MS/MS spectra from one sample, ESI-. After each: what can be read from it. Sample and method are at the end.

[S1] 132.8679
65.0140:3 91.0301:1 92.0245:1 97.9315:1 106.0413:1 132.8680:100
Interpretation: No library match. Formula: undetermined. Eluted at 919 s. CE 40.

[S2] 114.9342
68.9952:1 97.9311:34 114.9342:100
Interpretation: Reads as inorganic or metal-containing ion. This scan alone may not settle the call. Confidence 0.78. Eluted at 946 s. CE 40.

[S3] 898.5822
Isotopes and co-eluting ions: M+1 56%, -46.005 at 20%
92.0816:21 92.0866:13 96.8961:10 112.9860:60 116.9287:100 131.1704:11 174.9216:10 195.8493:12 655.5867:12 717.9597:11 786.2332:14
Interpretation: The ion is C48H85NO12P-. Another ion of the same compound would help confirm this. Some main peaks are unassigned, so the spectrum may be mixed. Eluted at 916 s. CE 40.

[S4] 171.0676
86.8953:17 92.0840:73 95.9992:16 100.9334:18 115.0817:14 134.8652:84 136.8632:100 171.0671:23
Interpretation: Reads as inorganic or metal-containing ion. Confidence 0.80. Eluted at 913 s. CE 40.

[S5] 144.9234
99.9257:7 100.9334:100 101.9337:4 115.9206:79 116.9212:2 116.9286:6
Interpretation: Reads as inorganic or metal-containing ion. Confidence 0.80. Eluted at 920 s. CE 40.

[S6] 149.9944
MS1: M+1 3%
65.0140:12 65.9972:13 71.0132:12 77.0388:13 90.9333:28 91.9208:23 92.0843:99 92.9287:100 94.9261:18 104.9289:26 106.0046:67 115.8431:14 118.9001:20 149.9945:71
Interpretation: Reads as inorganic or metal-containing ion. This scan alone may not settle the call. Confidence 0.78. Eluted at 935 s. CE 40.

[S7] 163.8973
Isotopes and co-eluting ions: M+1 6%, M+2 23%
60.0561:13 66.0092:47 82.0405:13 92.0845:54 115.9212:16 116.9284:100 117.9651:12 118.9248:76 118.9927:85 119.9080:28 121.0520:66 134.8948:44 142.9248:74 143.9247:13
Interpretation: Reads as inorganic or metal-containing ion. Confidence 0.80. Eluted at 918 s. CE 40.

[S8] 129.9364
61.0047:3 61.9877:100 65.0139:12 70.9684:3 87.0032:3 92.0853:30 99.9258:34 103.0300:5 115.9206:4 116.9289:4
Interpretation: Reads as inorganic or metal-containing ion. Confidence 0.80. The spectrum may be mixed. Eluted at 933 s. CE 40.

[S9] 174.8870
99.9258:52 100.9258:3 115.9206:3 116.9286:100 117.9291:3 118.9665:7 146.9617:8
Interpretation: Reads as inorganic or metal-containing ion. Confidence 0.80. The spectrum may be mixed. Eluted at 937 s. CE 40.

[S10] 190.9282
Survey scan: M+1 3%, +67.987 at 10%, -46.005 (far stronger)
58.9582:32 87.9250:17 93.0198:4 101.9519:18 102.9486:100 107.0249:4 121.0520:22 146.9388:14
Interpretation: Reads as inorganic or metal-containing ion. Confidence 0.80. Eluted at 948 s. CE 40.

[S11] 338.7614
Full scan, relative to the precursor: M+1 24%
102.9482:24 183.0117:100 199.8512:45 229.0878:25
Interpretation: Reads as inorganic or metal-containing ion. This scan alone may not settle the call. Confidence 0.76. Eluted at 946 s. CE 40.

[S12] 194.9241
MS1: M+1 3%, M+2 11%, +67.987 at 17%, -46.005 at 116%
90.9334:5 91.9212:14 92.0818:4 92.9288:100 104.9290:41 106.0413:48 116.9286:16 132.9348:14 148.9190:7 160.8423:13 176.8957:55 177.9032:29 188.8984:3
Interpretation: Reads as inorganic or metal-containing ion. Confidence 0.80. Eluted at 944 s. CE 40.

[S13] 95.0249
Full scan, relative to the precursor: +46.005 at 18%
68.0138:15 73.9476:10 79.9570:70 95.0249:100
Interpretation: Best ion formula, uncertain: C4H3N2O-. Eluted at 938 s. CE 40.

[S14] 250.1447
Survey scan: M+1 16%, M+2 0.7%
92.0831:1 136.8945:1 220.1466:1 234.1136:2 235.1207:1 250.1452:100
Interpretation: Likely 2,6-Di-tert-butyl-4-nitrophenol, CC(C)(C)c1cc([N+](=O)[O-])cc(C(C)(C)C)c1O (C14H21NO3, [M-H]-). Likely class: Benzene and substituted derivatives. Confidence 0.83. Eluted at 915 s. CE 40.
Assigned peaks: 250.1452: C14H20NO3- precursor; 235.1207: C13H17NO3-•; 234.1136: C13H16NO3- loss of CH4
Ranked candidates for C14H21NO3 [M-H]-: 2,6-Di-tert-butyl-4-nitrophenol, CC(C)(C)c1cc([N+](=O)[O-])cc(C(C)(C)C)c1O 0.83; 2,4-di-tert-butyl-6-nitrophenol, CC(C)(C)c1cc([N+](=O)[O-])c(O)c(C(C)(C)C)c1 0.11; none of these 0.06

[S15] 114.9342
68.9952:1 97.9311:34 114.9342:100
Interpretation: Reads as inorganic or metal-containing ion. This scan alone may not settle the call. Confidence 0.78. Eluted at 924 s. CE 40.

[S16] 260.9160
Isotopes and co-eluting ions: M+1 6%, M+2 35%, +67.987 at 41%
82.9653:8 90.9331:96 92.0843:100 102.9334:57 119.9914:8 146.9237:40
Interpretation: Reads as inorganic or metal-containing ion. Confidence 0.80. Eluted at 909 s. CE 40.

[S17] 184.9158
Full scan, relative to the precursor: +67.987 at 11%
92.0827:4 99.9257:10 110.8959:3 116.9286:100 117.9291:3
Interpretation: Reads as inorganic or metal-containing ion. Confidence 0.80. Eluted at 915 s. CE 40.

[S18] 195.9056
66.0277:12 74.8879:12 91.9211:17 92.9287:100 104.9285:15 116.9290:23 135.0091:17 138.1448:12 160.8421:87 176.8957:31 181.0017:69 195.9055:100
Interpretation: Reads as inorganic or metal-containing ion. Confidence 0.80. The spectrum may be mixed. Eluted at 918 s. CE 40.

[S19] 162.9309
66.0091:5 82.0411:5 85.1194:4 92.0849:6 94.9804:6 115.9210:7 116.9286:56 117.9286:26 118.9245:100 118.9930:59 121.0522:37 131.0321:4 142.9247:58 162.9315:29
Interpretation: Reads as inorganic or metal-containing ion. Confidence 0.80. The spectrum may be mixed. Eluted at 948 s. CE 40.

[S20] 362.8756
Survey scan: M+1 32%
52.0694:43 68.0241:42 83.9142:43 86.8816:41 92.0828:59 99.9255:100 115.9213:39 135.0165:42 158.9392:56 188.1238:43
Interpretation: Reads as inorganic or metal-containing ion. This scan alone may not settle the call. Confidence 0.78. Eluted at 944 s. CE 40.

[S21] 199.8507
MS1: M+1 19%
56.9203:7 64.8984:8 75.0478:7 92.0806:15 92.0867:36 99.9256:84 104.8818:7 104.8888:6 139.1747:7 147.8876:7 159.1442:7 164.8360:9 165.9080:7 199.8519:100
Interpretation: Reads as inorganic or metal-containing ion. Confidence 0.80. Eluted at 928 s. CE 40.

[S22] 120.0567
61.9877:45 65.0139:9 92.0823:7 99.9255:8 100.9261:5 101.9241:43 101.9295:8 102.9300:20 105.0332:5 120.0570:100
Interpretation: Reads as inorganic or metal-containing ion. Confidence 0.80. The spectrum may be mixed. Eluted at 919 s. CE 40.

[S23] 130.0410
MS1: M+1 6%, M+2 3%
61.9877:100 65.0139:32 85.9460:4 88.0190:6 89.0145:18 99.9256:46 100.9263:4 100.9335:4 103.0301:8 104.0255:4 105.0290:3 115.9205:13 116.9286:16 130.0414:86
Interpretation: Best ion formula, uncertain: C7H4N3-. Some main peaks are unassigned, so the spectrum may be mixed. Eluted at 909 s. CE 40.

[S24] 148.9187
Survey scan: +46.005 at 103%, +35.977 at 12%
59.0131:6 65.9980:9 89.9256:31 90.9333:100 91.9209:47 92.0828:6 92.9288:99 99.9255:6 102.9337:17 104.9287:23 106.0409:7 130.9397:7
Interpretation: Reads as inorganic or metal-containing ion. Confidence 0.80. Eluted at 908 s. CE 40.

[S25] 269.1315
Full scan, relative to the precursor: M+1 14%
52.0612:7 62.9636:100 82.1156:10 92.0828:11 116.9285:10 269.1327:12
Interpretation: Likely formula C14H23O3P ([M-H]-, ion C14H22O3P-). This scan alone may not settle the call. Confidence 0.78. Eluted at 914 s. CE 40.

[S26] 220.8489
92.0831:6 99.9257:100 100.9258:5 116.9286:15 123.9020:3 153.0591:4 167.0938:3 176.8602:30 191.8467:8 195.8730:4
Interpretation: Reads as inorganic or metal-containing ion. Confidence 0.80. Eluted at 912 s. CE 40.

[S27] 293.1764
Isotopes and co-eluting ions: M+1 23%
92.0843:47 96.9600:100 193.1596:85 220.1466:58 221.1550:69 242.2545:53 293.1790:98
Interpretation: Best ion formula, uncertain: C14H29O4S-. Confidence 0.65. Eluted at 947 s. CE 40.
Assigned peaks: 293.1790: C14H29O4S- precursor; 221.1550: C14H21O2- loss of H8O2S; 193.1596: C13H21O-; 96.9600: HO4S-
Ranked candidates for C14H30O4S [M-H]-: sodium-tetradecyl-sulfate, CCCCC(CC)CCC(CC(C)C)OS(=O)(=O)O 0.23; Myristyl sulfate, CCCCCCCCCCCCCCOS(=O)(=O)O 0.13; none of these 0.64

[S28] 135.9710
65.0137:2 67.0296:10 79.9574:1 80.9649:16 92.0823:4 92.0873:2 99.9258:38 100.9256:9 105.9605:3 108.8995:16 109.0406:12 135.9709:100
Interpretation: Likely formula C2H3NO4S ([M-H]-, ion C2H2NO4S-). The spectrum may be mixed. Eluted at 944 s. CE 40.

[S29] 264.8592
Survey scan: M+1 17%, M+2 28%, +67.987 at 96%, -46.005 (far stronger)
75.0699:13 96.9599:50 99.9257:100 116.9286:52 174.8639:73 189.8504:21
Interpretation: Reads as inorganic or metal-containing ion. Confidence 0.80. Eluted at 923 s. CE 40.

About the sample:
Species: Canis lupus familiaris
Acquired on: Thermo Q Exactive Orbitrap
Preparation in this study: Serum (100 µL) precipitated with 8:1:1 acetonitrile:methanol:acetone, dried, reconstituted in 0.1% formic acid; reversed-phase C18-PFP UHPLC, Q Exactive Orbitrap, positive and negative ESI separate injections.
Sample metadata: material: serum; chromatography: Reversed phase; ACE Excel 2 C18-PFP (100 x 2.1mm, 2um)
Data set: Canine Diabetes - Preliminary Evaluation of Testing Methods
